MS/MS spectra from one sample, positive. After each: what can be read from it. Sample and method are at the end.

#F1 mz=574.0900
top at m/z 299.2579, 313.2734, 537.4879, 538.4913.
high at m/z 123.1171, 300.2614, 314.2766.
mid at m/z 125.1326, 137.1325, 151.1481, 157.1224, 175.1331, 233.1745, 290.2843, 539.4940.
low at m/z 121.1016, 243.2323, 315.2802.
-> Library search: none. Formula: undetermined. Small ions: 137.1325 C10H17+, 125.1326 C9H17+, 123.1171 C9H15+. Retention 58.3 min.

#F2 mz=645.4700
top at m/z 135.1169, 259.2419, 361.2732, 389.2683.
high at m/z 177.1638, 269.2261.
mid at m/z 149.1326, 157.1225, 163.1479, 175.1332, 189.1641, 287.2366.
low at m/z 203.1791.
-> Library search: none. Formula: undetermined. Small ions: 149.1326 C11H17+, 135.1169 C10H15+. Retention 58.2 min.

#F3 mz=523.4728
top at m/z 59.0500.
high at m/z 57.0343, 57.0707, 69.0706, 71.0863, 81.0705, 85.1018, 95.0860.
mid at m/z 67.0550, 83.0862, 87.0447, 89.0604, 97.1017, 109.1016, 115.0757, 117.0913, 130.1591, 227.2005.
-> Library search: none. Formula: undetermined. Small ions: 130.1591 C8H20N+, 117.0913 C6H13O2+, 115.0757 C6H11O2+, 109.1016 C8H13+, 97.1017 C7H13+, 95.0860 C7H11+, 89.0604 C4H9O2+, 87.0447 C4H7O2+, 85.1018 C6H13+, 83.0862 C6H11+, 81.0705 C6H9+, 71.0863 C5H11+, 69.0706 C5H9+, 67.0550 C5H7+, 59.0500 C3H7O+, 57.0343 C3H5O+. Retention 58.3 min.

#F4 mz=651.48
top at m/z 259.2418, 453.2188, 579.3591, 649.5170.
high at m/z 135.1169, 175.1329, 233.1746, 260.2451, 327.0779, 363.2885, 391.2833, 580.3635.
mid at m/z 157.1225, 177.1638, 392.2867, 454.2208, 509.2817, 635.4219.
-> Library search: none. Formula: undetermined. Small ions: 135.1169 C10H15+. Retention 58.2 min.

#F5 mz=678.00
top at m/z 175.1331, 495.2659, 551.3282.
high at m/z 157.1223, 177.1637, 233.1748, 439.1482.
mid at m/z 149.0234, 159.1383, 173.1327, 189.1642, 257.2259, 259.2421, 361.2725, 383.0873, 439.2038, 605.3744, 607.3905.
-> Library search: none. Formula: undetermined. Small ions: 173.1327 C13H17+, 159.1383 C9H19O2+. Retention 58.3 min.

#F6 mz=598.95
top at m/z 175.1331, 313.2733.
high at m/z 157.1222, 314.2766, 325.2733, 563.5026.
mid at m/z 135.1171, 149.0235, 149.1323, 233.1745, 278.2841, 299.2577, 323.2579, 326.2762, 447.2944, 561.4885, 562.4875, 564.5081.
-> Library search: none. Formula: undetermined. Small ions: 135.1171 C10H15+. Retention 58.2 min.

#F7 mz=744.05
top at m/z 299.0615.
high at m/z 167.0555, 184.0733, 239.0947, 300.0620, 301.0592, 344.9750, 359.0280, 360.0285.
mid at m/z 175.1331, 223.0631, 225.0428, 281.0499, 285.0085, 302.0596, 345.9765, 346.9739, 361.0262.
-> Likely siloxane background ion. Retention 58.3 min.

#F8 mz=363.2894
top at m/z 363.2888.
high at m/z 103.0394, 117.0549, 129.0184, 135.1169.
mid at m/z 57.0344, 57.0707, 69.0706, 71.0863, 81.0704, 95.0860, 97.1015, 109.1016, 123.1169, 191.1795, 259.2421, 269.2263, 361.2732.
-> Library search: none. Formula: undetermined. Small ions: 135.1169 C10H15+, 123.1169 C9H15+, 117.0549 C5H9O3+, 109.1016 C8H13+, 103.0394 C4H7O3+, 97.1015 C7H13+, 95.0860 C7H11+, 81.0704 C6H9+, 71.0863 C5H11+, 69.0706 C5H9+. Retention 58.2 min.

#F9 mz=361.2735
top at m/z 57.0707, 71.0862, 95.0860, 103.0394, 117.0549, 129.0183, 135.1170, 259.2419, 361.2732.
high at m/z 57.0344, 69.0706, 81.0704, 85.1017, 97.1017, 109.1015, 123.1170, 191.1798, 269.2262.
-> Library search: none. Formula: undetermined. Small ions: 135.1170 C10H15+, 123.1170 C9H15+, 117.0549 C5H9O3+, 109.1015 C8H13+, 103.0394 C4H7O3+, 97.1017 C7H13+, 95.0860 C7H11+, 85.1017 C6H13+, 81.0704 C6H9+, 71.0862 C5H11+, 69.0706 C5H9+, 57.0707 C4H9+. Retention 58.2 min.

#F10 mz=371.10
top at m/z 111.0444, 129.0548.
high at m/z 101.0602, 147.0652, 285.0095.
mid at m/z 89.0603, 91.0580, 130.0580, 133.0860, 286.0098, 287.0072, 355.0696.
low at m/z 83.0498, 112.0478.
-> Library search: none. Formula: undetermined. Small ions: 129.0548 C6H9O3+, 111.0444 C6H7O2+, 101.0602 C5H9O2+, 89.0603 C4H9O2+. Retention 58.2 min.

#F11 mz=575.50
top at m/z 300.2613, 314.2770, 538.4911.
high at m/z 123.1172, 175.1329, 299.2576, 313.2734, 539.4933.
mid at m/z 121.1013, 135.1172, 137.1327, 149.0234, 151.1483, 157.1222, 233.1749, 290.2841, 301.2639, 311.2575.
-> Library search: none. Formula: undetermined. Small ions: 151.1483 C11H19+, 137.1327 C10H17+, 135.1172 C10H15+, 123.1172 C9H15+, 121.1013 C9H13+. Retention 58.3 min.

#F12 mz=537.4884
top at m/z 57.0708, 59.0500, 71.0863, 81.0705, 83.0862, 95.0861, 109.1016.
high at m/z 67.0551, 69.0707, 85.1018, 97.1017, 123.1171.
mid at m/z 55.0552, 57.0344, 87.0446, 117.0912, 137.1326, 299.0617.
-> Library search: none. Formula: undetermined. Small ions: 137.1326 C10H17+, 123.1171 C9H15+, 117.0912 C6H13O2+, 109.1016 C8H13+, 97.1017 C7H13+, 95.0861 C7H11+, 87.0446 C4H7O2+, 85.1018 C6H13+, 83.0862 C6H11+, 81.0705 C6H9+, 71.0863 C5H11+, 69.0707 C5H9+, 67.0551 C5H7+, 59.0500 C3H7O+. Retention 58.2 min.

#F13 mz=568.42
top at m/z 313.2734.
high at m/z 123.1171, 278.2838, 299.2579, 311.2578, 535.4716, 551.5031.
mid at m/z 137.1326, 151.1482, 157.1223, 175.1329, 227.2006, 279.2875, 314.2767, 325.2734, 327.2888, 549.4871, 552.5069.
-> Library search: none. Formula: undetermined. Small ions: 137.1326 C10H17+, 123.1171 C9H15+. Retention 58.2 min.

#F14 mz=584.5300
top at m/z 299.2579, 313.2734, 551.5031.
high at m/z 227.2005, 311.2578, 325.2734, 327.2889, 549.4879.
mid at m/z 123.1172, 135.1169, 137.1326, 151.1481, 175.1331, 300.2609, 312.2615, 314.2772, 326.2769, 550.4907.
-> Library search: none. Formula: undetermined. Small ions: 137.1326 C10H17+, 135.1169 C10H15+, 123.1172 C9H15+. Retention 58.3 min.

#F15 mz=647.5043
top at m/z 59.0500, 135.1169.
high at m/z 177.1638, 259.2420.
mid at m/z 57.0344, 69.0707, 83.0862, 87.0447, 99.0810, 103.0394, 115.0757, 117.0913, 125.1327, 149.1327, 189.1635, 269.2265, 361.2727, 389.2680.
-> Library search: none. Formula: undetermined. Small ions: 149.1327 C11H17+, 135.1169 C10H15+, 125.1327 C9H17+, 117.0913 C6H13O2+, 115.0757 C6H11O2+, 103.0394 C4H7O3+, 99.0810 C6H11O+, 87.0447 C4H7O2+, 83.0862 C6H11+, 69.0707 C5H9+, 59.0500 C3H7O+. Retention 58.2 min.

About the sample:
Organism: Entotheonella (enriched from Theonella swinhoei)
Mass spectrometer: Q Exactive
Study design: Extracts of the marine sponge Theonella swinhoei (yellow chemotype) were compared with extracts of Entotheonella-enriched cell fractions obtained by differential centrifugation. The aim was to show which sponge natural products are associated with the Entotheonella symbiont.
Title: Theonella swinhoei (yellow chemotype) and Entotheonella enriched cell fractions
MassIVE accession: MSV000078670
